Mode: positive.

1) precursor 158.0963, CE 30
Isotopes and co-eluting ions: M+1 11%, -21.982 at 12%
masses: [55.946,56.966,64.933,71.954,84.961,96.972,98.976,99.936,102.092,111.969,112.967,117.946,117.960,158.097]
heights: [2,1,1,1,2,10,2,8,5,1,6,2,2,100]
Composition C11H12N+; not identified further. May be an in-source fragment. RT 6.7 min.

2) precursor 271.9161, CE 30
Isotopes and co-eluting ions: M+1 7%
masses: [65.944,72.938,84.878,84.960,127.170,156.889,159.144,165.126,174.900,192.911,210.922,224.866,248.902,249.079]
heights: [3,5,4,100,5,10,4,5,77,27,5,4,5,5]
Reads as inorganic or metal-containing ion. RT 6.7 min.

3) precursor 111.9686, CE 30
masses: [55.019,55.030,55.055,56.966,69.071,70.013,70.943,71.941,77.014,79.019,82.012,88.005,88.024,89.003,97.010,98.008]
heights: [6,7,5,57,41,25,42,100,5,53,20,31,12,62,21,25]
Formula: undetermined. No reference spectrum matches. RT 6.7 min.

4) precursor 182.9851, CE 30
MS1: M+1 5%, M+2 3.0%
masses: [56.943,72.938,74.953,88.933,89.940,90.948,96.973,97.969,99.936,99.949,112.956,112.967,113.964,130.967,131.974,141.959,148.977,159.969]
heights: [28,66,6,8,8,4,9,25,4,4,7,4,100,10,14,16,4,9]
Reads as inorganic or metal-containing ion. RT 6.7 min.

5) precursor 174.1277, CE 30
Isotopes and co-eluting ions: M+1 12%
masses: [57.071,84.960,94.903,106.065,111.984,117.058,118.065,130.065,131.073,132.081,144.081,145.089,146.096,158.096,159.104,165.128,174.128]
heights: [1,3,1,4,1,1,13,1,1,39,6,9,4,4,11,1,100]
[M+H]+ of C12H15N, probably 2,2,4-Trimethyl-1,2-dihydroquinoline, CC1=CC(C)(C)Nc2ccccc21. RT 6.7 min.
Candidates for C12H15N [M+H]+, with the chance of each: 2,2,4-Trimethyl-1,2-dihydroquinoline, CC1=CC(C)(C)Nc2ccccc21 0.88 | other 0.12
Annotated peaks: 106.065 C7H8N+ loss of C5H8 | 118.065 C8H8N+ loss of C4H8 | 132.081 C9H10N+ loss of C3H6 | 144.081 C10H10N+ loss of C2H6 | 145.089 C10H11N+• | 146.096 C10H12N+ loss of C2H4 | 158.096 C11H12N+ loss of CH4 | 159.104 C11H13N+• | 174.128 precursor

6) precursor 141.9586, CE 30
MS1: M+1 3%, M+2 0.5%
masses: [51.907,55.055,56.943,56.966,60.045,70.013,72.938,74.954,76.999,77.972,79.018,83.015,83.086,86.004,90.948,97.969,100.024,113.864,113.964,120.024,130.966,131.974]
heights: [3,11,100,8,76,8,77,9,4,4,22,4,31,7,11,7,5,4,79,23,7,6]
Reads as inorganic or metal-containing ion. RT 6.7 min.

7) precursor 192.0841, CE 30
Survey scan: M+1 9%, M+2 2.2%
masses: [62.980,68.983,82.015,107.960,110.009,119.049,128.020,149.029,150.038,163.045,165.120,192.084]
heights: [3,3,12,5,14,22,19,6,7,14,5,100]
Best ion formula, uncertain: C11H14NS+. This spectrum alone may not be enough to confirm it. RT 6.7 min.

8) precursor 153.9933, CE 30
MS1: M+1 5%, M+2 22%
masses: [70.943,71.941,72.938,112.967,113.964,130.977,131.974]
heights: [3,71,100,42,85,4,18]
Reads as inorganic or metal-containing ion. RT 6.7 min.

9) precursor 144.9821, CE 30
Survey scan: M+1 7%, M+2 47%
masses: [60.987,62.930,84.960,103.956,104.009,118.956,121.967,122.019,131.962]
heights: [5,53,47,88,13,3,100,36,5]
Reads as inorganic or metal-containing ion. RT 6.7 min.

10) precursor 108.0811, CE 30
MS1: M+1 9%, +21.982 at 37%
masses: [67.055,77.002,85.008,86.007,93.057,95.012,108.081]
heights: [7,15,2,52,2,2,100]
Best ion formula, uncertain: C7H10N+. This spectrum alone may not be enough to confirm it. RT 6.7 min.

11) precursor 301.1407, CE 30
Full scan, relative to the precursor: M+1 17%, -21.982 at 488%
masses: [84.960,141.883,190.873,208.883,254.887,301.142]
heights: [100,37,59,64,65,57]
Composition C16H22NaO4+; not identified further. This ion alone may not settle the call. Some main peaks are unassigned, so the spectrum may be mixed. RT 6.7 min.

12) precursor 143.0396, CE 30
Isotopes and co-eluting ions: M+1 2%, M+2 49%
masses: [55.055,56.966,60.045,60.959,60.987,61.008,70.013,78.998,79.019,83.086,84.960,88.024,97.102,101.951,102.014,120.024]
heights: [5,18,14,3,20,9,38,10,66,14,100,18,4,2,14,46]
Formula: undetermined. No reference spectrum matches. RT 6.7 min.

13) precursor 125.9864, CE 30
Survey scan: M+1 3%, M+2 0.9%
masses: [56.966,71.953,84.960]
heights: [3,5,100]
Reads as inorganic or metal-containing ion. RT 6.7 min.

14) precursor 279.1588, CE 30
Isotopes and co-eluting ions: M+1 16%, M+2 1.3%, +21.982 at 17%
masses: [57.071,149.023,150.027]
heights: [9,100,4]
Tentatively Dibutyl phthalate, CCCCOC(=O)c1ccccc1C(=O)OCCCC or a related isomer (C16H22O4, [M+H]+). RT 6.7 min.
Candidates for C16H22O4 [M+H]+, with the chance of each: Dibutyl phthalate, CCCCOC(=O)c1ccccc1C(=O)OCCCC 0.68 | Diisobutyl phthalate, CC(C)COC(=O)c1ccccc1C(=O)OCC(C)C 0.09 | other 0.23
Annotated peaks: 57.071 C4H9+ | 149.023 C8H5O3+

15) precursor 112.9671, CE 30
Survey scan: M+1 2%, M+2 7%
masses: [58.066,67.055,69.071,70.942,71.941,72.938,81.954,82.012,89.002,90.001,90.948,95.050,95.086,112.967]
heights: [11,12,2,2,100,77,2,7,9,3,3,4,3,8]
Reads as inorganic or metal-containing ion. RT 6.7 min.

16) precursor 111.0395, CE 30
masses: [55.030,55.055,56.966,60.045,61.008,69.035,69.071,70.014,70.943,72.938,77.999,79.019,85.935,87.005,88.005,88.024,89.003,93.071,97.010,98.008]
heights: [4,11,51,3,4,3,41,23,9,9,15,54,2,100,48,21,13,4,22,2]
Formula: undetermined. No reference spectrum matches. The spectrum may be mixed. RT 6.7 min.

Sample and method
Organism: Homo sapiens
Instrument: Thermo Q Exactive Orbitrap
Sample metadata: treatment: normoxia (control); material: cultured cells; method: positive mode, reversed phase; time: 24 h; strain: T24 bladder cancer cell line; chromatography: Reversed phase; Acquity UPLC HSS T3 (150 x 2.1mm,1.8um)
Project: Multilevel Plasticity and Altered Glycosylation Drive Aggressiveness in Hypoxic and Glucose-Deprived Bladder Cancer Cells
